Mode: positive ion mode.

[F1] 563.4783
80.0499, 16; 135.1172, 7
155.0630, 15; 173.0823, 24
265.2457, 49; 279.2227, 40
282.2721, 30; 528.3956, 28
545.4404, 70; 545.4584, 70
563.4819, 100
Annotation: Small ions: 135.1172 C10H15+, 80.0499 C5H6N+. RT 9.7 min.

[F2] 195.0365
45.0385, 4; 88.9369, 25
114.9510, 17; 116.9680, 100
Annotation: Likely inorganic or metal-containing ion. Confidence 0.80. RT 8.7 min.

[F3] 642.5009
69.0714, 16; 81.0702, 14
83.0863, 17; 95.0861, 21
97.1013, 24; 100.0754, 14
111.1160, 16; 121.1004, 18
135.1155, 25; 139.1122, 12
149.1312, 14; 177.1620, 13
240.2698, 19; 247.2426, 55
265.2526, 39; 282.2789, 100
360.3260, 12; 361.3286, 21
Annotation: Small ions: 111.1160 C8H15+, 97.1013 C7H13+, 95.0861 C7H11+, 83.0863 C6H11+, 81.0702 C6H9+, 69.0714 C5H9+. RT 8.8 min.

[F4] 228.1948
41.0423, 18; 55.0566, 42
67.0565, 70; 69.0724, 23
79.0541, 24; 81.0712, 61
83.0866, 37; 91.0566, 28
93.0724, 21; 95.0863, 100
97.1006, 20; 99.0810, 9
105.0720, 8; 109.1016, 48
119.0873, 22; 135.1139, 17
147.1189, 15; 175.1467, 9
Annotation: Ion formula C13H26NO2+; adduct and structure open. A better scan would help confirm this. Confidence 0.94. RT 9.0 min.
Peak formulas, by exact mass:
119.0873 = C9H11+
109.1016 = C8H13+
99.0810 = C6H11O+
97.1006 = C7H13+
95.0863 = C7H11+
83.0866 = C6H11+
81.0712 = C6H9+
79.0541 = C6H7+

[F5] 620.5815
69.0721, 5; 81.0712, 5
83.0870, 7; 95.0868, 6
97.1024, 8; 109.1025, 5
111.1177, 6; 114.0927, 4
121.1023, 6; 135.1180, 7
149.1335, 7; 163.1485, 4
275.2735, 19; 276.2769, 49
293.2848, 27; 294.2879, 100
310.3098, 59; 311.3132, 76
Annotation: Small ions: 149.1335 C11H17+, 135.1180 C10H15+, 121.1023 C9H13+, 111.1177 C8H15+, 109.1025 C8H13+, 97.1024 C7H13+, 95.0868 C7H11+, 83.0870 C6H11+. RT 9.3 min.

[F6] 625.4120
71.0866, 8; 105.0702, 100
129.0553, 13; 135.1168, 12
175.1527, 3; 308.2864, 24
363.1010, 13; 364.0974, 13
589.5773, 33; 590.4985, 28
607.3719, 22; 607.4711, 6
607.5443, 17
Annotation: Small ions: 105.0702 C8H9+, 71.0866 C5H11+. RT 9.7 min.

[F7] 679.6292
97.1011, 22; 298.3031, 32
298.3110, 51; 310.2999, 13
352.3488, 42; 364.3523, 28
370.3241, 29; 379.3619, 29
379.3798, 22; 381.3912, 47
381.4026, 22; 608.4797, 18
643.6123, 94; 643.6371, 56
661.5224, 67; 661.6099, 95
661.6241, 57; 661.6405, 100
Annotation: Mass differences fit H2O to 661.6241, 2 H2O to 643.6123. Small ions: 97.1011 C7H13+. RT 9.5 min.

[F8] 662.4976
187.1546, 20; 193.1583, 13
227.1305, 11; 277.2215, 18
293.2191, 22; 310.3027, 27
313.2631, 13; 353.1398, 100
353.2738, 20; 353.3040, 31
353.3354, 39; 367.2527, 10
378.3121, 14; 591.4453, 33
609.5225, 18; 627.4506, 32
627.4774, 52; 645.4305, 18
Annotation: No annotation. RT 9.4 min.

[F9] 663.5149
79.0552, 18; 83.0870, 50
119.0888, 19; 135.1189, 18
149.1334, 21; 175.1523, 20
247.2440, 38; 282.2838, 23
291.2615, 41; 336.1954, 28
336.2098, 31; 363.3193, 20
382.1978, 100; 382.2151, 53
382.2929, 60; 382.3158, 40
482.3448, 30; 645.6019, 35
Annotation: Small ions: 149.1334 C11H17+, 83.0870 C6H11+, 79.0552 C6H7+. RT 9.0 min.

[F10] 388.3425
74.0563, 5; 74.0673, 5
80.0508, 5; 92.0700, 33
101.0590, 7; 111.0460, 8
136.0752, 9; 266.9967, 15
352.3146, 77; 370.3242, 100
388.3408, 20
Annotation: Small ions: 92.0700 C3H10NO2+, 80.0508 C5H6N+. RT 9.0 min.

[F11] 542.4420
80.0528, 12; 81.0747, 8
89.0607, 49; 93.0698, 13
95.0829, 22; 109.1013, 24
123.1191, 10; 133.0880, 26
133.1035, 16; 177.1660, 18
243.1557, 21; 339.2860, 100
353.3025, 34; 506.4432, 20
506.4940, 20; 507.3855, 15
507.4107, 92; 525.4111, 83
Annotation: Small ions: 89.0607 C4H9O2+. Often a marker: 89.0607 (polyethylene glycol unit); isomers are possible. RT 9.4 min.

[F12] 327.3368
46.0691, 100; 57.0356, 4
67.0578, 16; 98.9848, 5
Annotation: Best ion formula, uncertain: C20H43N2O+. A better scan would help confirm this. Some main peaks are unassigned, so the spectrum may be mixed. RT 8.8 min.

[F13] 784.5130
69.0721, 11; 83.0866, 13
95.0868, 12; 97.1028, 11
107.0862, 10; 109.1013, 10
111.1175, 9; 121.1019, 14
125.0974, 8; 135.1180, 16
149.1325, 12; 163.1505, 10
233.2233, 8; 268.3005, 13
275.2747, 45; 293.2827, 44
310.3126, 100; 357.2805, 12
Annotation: Small ions: 135.1180 C10H15+, 125.0974 C8H13O+, 121.1019 C9H13+, 111.1175 C8H15+, 107.0862 C8H11+, 97.1028 C7H13+, 95.0868 C7H11+, 83.0866 C6H11+. RT 9.4 min.

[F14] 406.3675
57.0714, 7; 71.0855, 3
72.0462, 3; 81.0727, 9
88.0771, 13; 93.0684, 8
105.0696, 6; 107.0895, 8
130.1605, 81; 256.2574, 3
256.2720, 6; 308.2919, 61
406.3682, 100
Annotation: Small ions: 130.1605 C8H20N+, 88.0771 C4H10NO+, 57.0714 C4H9+. RT 8.7 min.

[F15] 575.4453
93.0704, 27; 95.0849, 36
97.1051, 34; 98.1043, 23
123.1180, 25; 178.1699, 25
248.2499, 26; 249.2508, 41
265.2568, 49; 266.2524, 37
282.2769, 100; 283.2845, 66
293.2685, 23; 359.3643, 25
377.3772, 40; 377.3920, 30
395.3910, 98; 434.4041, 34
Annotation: Small ions: 123.1180 C9H15+, 93.0704 C7H9+. RT 8.8 min.

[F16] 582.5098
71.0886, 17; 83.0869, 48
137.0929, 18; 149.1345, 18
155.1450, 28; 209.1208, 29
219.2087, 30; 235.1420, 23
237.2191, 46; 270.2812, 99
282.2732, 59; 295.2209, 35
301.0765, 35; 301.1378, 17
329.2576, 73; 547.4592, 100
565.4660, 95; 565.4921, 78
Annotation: Best ion formula, uncertain: C35H68NO5+. RT 9.1 min.

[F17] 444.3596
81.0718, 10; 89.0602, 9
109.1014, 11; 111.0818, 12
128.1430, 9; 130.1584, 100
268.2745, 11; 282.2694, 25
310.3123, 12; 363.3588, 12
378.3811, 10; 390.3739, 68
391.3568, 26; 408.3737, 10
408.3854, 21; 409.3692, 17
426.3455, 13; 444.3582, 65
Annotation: Mass differences fit HCl to 408.3854. Small ions: 130.1584 C8H20N+, 128.1430 C8H18N+, 111.0818 C7H11O+, 109.1014 C8H13+, 89.0602 C4H9O2+. RT 8.9 min.

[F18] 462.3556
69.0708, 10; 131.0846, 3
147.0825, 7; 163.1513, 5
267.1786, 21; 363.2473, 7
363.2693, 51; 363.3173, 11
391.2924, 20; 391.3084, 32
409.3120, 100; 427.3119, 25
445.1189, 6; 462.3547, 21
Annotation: Tentative formulas, best first: C28H48NO4+ (score 0.22, explains 61%). Small ions: 69.0708 C5H9+. RT 8.7 min.

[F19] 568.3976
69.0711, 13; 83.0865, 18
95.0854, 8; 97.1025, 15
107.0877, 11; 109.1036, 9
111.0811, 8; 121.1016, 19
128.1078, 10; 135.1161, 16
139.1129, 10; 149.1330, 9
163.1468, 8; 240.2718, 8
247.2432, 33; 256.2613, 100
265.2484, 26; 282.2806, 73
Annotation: Small ions: 149.1330 C11H17+, 121.1016 C9H13+, 97.1025 C7H13+, 83.0865 C6H11+, 69.0711 C5H9+. RT 8.7 min.

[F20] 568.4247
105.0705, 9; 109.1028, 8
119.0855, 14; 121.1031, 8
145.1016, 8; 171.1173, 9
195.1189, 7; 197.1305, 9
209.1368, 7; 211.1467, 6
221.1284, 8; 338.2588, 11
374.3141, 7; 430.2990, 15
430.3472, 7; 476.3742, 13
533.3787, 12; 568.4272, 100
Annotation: Small ions: 171.1173 C13H15+, 145.1016 C11H13+, 109.1028 C8H13+, 105.0705 C8H9+. RT 9.0 min.

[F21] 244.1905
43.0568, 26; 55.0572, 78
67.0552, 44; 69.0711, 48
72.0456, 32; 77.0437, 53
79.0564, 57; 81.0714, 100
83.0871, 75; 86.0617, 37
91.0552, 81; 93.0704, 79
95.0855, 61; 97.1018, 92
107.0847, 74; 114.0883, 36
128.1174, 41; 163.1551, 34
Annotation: Best ion formula, uncertain: C13H26NO3+. Confidence 0.83. RT 9.0 min.
Peak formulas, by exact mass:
107.0847 = C8H11+
97.1018 = C7H13+
95.0855 = C7H11+
93.0704 = C7H9+
91.0552 = C7H7+
83.0871 = C6H11+
81.0714 = C6H9+
69.0711 = C5H9+
67.0552 = C5H7+

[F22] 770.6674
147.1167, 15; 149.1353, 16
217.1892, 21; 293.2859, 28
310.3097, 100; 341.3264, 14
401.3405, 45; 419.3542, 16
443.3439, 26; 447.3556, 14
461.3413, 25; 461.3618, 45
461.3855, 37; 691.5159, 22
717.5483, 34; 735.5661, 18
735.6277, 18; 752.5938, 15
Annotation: Best ion formula, uncertain: C49H88NO5+. Confidence 0.58. RT 9.4 min.
Peak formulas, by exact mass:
735.6277 = C49H83O4+
461.3618 = C29H49O4+
419.3542 = C27H47O3+
401.3405 = C27H45O2+
310.3097 = C20H40NO+
293.2859 = C20H37O+
147.1167 = C11H15+

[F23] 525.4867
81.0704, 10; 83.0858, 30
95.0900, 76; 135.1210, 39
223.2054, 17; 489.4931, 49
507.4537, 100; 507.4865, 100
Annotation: Small ions: 83.0858 C6H11+, 81.0704 C6H9+. RT 9.7 min.

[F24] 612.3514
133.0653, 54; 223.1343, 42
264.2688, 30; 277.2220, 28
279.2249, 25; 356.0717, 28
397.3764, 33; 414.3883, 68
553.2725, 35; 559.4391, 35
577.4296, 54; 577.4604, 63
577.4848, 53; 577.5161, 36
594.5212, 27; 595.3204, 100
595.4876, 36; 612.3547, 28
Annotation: No annotation. RT 9.6 min.

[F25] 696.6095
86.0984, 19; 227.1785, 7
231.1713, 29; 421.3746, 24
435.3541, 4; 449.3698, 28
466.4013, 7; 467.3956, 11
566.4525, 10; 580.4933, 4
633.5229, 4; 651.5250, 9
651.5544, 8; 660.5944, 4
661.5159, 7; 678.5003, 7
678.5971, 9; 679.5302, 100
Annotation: Best ion formula, uncertain: C44H83KNO2+. Another ion of the same compound would help confirm this. Some main peaks are unassigned, so the spectrum may be mixed. RT 9.7 min.

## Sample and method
Source given for the study: unidentified soil organisms
MS platform: TripleTOF 5600
Material: soil
Method: positive mode, TripleTOF 5600
Title: Nitrogen deposition soil samples
Tags: untargeted soil metabolomics
